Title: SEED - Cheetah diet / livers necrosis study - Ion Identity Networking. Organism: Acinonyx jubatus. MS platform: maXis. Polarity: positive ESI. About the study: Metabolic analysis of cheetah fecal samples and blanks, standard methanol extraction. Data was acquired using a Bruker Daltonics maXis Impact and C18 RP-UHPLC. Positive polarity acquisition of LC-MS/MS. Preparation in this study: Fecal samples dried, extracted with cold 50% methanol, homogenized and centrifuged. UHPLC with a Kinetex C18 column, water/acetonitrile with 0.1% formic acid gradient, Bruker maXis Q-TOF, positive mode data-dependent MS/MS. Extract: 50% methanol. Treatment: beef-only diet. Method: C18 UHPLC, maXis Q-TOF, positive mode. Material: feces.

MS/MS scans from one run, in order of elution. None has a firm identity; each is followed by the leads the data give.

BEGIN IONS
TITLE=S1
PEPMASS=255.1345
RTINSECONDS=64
67.0540 5 C5H7+ loss of C7H12N2O4
84.0810 19 C5H10N+ loss of C7H9NO4
84.9600 8
94.0651 8 C6H8N+ loss of C6H11NO4
96.0820 11
98.0941 5
107.0718 6
118.0629 5
119.0843 6
120.0803 33 C8H10N+ loss of C4H9NO4
130.0662 5 C9H8N+ loss of C3H11NO4
131.0853 6 C10H11+ loss of C2H8N2O4
132.0805 6 C9H10N+ loss of C3H9NO4
133.0882 17 C9H11N+•
143.0748 8
146.0627 5
146.0970 8 C10H12N+ loss of C2H7NO4
147.0892 6
148.1128 100 C10H14N+ loss of C2H5NO4
149.1155 12
158.0948 19
163.1229 9 C10H15N2+ loss of C2H4O4
175.1239 37 C11H15N2+ loss of CH4O4
176.1238 8
210.1117 5 C11H16NO3+ loss of CH3NO
END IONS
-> Ion C12H19N2O4+, likely [M+H]+ of C12H18N2O4; structure open. (p = 0.88).
Chance of each structure for C12H18N2O4 [M+H]+: pyrraline, NC(CCCCn1c(C=O)ccc1CO)C(=O)O: 30%; something else: 70%

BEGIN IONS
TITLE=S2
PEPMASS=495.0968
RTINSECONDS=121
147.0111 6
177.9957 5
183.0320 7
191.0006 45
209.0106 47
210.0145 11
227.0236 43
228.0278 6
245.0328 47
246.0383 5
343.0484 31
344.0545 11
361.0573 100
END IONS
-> Tentative formulas, best first: C23H19N4O7S+ (100% of fragment height).

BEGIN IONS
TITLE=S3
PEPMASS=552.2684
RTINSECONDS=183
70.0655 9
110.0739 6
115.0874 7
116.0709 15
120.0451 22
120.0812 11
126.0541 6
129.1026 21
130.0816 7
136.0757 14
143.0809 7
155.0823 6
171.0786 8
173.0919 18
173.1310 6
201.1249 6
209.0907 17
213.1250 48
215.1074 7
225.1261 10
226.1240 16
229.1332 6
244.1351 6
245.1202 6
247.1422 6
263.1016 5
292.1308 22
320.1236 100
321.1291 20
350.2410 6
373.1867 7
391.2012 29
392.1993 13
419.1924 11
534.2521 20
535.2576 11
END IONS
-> Fragments with one fitting formula: 173.0919 C7H13N2O3+, 136.0757 C8H10NO+, 129.1026 C6H13N2O+, 120.0812 C8H10N+, 116.0709 C5H10NO2+, 70.0655 C4H8N+.

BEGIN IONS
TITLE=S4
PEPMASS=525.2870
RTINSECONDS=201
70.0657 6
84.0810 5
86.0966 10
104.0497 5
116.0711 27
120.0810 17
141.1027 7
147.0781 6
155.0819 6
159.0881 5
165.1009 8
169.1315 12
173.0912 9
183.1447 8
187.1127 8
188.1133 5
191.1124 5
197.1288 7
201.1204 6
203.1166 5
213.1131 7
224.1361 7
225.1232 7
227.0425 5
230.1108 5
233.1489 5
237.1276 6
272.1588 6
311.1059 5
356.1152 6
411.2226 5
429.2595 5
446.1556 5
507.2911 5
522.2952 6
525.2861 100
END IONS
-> Fragments with one fitting formula: 155.0819 C7H11N2O2+, 141.1027 C7H13N2O+, 120.0810 C8H10N+, 116.0711 C5H10NO2+, 104.0497 C7H6N+, 86.0966 C5H12N+, 84.0810 C5H10N+.

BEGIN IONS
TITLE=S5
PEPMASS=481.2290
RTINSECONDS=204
70.0674 5
74.0606 5 C3H8NO+
86.0968 37 C5H12N+
100.0757 5 C5H10NO+
102.0558 4 C4H8NO2+
116.0702 6 C5H10NO2+
120.0799 23
121.0855 8
129.1011 6
136.0763 15 C8H10NO+
143.1128 5
146.0637 5
155.0945 5
155.1202 12
156.0754 7
166.0871 50 C9H12NO2+
167.0921 7
173.1271 5
189.0688 5
191.1085 5
197.1281 5 C10H17N2O2+
201.1251 100
202.1254 12
207.1123 16 C11H15N2O2+
211.1068 6
215.1386 5 C10H19N2O3+
223.0700 5
229.0347 6 C9H9O7+
229.1195 22 C10H17N2O4+
230.1168 8
235.1003 7
253.1193 25 C12H17N2O4+
270.1404 4
348.1975 5
463.2070 5
479.2468 12
END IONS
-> Ion C22H33N4O8+, likely [M+H]+ of C22H32N4O8; structure open. (p = 0.96).
Chance of each structure for C22H32N4O8 [M+H]+: CC(C)CC(NC(=O)C(N)CC(=O)O)C(=O)NC(CO)C(=O)NC(Cc1ccccc1)C(=O)O (in silico): 8%; CCC(C)C(NC(=O)C(N)CC(=O)O)C(=O)NC(CO)C(=O)NC(Cc1ccccc1)C(=O)O (in silico): 6%; something else: 86%

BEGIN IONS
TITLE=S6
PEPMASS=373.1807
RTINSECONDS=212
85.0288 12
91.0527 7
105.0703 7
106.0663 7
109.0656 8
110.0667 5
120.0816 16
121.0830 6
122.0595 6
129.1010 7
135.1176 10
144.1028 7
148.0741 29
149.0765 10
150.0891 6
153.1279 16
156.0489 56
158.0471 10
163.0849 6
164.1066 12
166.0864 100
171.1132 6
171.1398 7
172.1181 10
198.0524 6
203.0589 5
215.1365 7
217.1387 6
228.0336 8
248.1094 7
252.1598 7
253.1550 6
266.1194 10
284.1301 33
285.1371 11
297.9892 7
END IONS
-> Fragments with one fitting formula: 171.1132 C8H15N2O2+, 166.0864 C9H12NO2+, 164.1066 C10H14NO+, 153.1279 C10H17O+, 105.0703 C8H9+, 85.0288 C4H5O2+.

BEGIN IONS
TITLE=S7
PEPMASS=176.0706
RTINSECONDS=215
103.0545 15 C8H7+ loss of C2H3NO2
117.0573 7
130.0650 100 C9H8N+ indolylmethyl (quinolinium)
131.0690 16
END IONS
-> Likely Indole-3-acetic acid, O=C(O)Cc1c[nH]c2ccccc12 (C10H9NO2, [M+H]+). (p = 0.71).
Chance of each structure for C10H9NO2 [M+H]+: Indole-3-acetic acid, O=C(O)Cc1c[nH]c2ccccc12: 71%; something else: 29%

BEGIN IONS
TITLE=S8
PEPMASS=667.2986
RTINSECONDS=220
86.0967 5 C5H12N+
116.0699 5 C5H10NO2+
140.0729 5
155.0821 5 C7H11N2O2+
166.0859 9 C9H12NO2+
189.0868 5 C7H13N2O4+
230.1150 5
287.1429 5 C21H19O+
290.1493 5 C15H20N3O3+
309.1246 7 C18H17N2O3+
311.1371 18 C15H21NO6+•
313.1222 5 C22H17O2+
337.1199 100
338.1246 44
339.1304 17
369.1445 26 C20H21N2O5+
370.1534 18 C20H22N2O5+•
371.1608 14 C20H23N2O5+
389.2175 8
452.2168 31 C22H32N2O8+•
453.2213 8
458.1713 5 C26H24N3O5+
475.1755 8 C28H27O7+ loss of C6H16N4O3
478.1978 50 C26H28N3O6+ loss of C8H15NO4
479.1984 23
480.2079 6
494.1982 6 C31H28NO5+ loss of C3H15N3O5
510.2242 39 C27H32N3O7+ loss of C7H11NO3
511.2279 12
541.1885 7
599.2471 7
617.2595 5 C33H37N4O8+ loss of CH6O2
622.0304 21
635.2736 12 C33H39N4O9+ loss of CH4O
636.2705 5
667.2976 7 precursor
END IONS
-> Ion C34H43N4O10+, likely [M+H]+ of C34H42N4O10; structure open. (p = 0.93).
Chance of each structure for C34H42N4O10 [M+H]+: COC(=O)C1C(=O)c2c([nH]c(CC3NC(=O)C(C)=C3CCO)c2C)C1c1[nH]c(CC2NC(=O)C(C(O)CO)=C2C)c(C)c1CCC(=O)O (in silico): 16%; something else: 84%
